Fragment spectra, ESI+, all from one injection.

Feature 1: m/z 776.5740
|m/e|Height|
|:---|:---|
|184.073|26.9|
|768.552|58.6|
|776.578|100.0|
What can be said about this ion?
Tentative composition C42H83NO9P+. A better scan would help confirm this. Retention 6.1 min.

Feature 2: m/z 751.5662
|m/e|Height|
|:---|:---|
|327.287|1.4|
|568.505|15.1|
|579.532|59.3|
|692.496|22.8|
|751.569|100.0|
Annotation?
Tentative composition C41H81N2NaO6P+. Retention 6.2 min.

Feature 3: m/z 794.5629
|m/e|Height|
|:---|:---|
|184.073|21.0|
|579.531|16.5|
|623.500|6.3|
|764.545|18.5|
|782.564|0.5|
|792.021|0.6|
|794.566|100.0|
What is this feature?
Tentative composition C45H81NO8P+. A better scan would help confirm this. Retention 6.3 min.

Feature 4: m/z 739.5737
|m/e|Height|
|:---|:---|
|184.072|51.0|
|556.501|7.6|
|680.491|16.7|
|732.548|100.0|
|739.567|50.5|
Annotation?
Tentative composition C40H81N2NaO6P+. Retention 6.3 min.

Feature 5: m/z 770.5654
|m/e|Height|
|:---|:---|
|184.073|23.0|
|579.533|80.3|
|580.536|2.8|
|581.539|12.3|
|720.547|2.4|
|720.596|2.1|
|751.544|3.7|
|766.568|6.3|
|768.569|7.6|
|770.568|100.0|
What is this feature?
Tentative composition C43H81NO8P+. Class: Glycerophospholipids. A better scan would help confirm this. Retention 6.3 min.

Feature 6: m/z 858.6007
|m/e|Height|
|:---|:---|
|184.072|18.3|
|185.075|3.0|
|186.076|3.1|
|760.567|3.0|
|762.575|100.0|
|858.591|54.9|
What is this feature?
Tentative composition C50H85NO8P+. A better scan would help confirm this. Retention 6.5 min.

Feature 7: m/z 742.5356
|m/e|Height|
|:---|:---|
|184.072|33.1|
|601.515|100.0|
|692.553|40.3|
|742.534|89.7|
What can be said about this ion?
Tentative composition C41H77NO8P+. Retention 6.6 min.

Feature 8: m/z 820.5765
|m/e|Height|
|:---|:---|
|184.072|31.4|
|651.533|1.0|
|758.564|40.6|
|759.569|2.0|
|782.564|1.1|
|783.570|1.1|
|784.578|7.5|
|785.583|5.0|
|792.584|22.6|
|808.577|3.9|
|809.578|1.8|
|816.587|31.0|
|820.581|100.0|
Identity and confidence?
Tentative composition C47H83NO8P+. A better scan would help confirm this. Retention 6.6 min.

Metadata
Source: Homo sapiens
This injection: material: plasma
Study: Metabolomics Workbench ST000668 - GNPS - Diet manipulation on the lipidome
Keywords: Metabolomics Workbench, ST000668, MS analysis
